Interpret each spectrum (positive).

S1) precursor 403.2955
1. ion at 67.0546, 205 C5H7+
2. ion at 72.0813, 112 C4H10N+
3. ion at 81.0702, 196 C6H9+
4. ion at 109.1014, 104 C8H13+
5. ion at 114.0917, 537 C6H12NO+
6. ion at 131.1181, 249 C6H15N2O+
7. ion at 147.0805, 260 C10H11O+
8. ion at 175.0754, 193 C11H11O2+
9. ion at 273.1847, 289 C18H25O2+
10. ion at 403.2962, 999 C24H39N2O3+ precursor
Assignment: Tentative composition C24H39N2O3+. tR 5.4 min.

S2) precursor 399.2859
1. ion at 68.0116, 43
2. ion at 78.9476, 37
3. ion at 116.0342, 323 C4H6NO3+
4. ion at 144.8756, 45
5. ion at 145.0609, 999 C5H9N2O3+
6. ion at 324.9836, 52
7. ion at 379.2290, 46
8. ion at 397.7444, 51
9. ion at 399.2852, 102 C21H39N2O5+ precursor
Assignment: Ion formula C21H39N2O5+; adduct and structure open. Class: Carboxylic acids and derivatives. A better scan would help confirm this. tR 6.0 min.

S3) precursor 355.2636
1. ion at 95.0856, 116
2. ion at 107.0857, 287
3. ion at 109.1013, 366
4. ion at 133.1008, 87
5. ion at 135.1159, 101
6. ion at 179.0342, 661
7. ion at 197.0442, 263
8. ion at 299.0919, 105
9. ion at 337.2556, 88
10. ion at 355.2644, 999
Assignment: Ion formula C24H35O2+; adduct and structure open. A better scan would help confirm this. tR 6.1 min.

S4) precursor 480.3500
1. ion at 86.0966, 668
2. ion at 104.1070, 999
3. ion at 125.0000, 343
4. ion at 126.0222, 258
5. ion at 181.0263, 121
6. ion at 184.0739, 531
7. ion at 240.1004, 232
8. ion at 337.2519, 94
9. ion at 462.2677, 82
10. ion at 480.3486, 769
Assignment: By mass alone: 104.1070 C5H14NO+, 86.0966 C5H12N+. tR 6.4 min.

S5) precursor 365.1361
1. ion at 52.9386, 47
2. ion at 123.0442, 999 C7H7O2+
3. ion at 175.8811, 58
4. ion at 347.2595, 282
5. ion at 365.1361, 266 C20H22NaO5+ precursor
Assignment: Tentative composition C20H22NaO5+. tR 6.6 min.

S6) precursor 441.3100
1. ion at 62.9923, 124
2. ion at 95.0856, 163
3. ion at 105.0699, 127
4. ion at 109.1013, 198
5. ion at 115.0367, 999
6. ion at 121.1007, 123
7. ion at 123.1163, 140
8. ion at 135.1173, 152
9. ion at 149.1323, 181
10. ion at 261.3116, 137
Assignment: By mass alone: 149.1323 C11H17+, 135.1173 C10H15+, 123.1163 C9H15+, 121.1007 C9H13+, 109.1013 C8H13+, 105.0699 C8H9+, 95.0856 C7H11+. tR 6.6 min.

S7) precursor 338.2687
1. ion at 60.0449, 181 C2H6NO+
2. ion at 67.0547, 316 C5H7+
3. ion at 81.0702, 316 C6H9+
4. ion at 95.0854, 340 C7H11+
5. ion at 100.1122, 204 C6H14N+
6. ion at 109.1014, 166 C8H13+
7. ion at 112.1121, 79 C7H14N+
8. ion at 278.2480, 79 C18H32NO+ (loss of C2H4O2)
9. ion at 296.2566, 358
10. ion at 338.2691, 999 C20H36NO3+ precursor
Assignment: Ion formula C20H36NO3+; adduct and structure open. tR 6.8 min.

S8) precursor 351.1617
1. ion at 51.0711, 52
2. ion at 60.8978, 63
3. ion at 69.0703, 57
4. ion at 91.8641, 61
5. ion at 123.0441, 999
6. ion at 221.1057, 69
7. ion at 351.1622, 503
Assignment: By mass alone: 123.0441 C7H7O2+, 69.0703 C5H9+. Formula candidates: C13H28N4O3PS+ 0.12. tR 6.8 min.

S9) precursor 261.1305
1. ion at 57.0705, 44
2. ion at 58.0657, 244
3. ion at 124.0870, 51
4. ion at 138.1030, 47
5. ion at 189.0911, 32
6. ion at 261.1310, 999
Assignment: By mass alone: 124.0870 C6H10N3+, 58.0657 C3H8N+, 57.0705 C4H9+. Formula candidates: C8H17N6O4+ 0.23. tR 11.8 min.

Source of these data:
Source: Mus musculus
MS platform: Q Exactive
Study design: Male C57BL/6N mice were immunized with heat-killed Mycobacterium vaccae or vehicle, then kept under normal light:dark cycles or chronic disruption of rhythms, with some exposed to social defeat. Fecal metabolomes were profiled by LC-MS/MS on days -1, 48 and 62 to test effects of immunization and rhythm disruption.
This injection: material: feces; setting: chronic disruption of rhythms; time: day 62; strain: C57BL/6N; treatment: heat-killed Mycobacterium vaccae immunization (vs vehicle); latitude and longitude as deposited: 40.10 N, 107.25 W; method: C18 reverse phase, positive mode, Q Exactive; social defeat: SD
Data set: ONR Primary - Stool
